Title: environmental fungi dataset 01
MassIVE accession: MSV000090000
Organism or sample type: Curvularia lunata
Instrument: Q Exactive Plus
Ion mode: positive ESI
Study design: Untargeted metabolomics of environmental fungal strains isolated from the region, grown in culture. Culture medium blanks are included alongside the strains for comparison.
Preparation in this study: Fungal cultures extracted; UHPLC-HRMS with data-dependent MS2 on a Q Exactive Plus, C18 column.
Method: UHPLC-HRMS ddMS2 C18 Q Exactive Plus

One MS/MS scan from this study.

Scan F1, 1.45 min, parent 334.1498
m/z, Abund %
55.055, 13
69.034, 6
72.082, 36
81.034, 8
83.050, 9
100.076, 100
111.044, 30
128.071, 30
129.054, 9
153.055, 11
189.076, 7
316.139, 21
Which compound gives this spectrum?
By mass alone: 153.055 C8H9O3+, 129.054 C6H9O3+, 128.071 C6H10NO2+, 111.044 C6H7O2+, 100.076 C5H10NO+, 83.050 C5H7O+, 81.034 C5H5O+. No formula scored well. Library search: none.
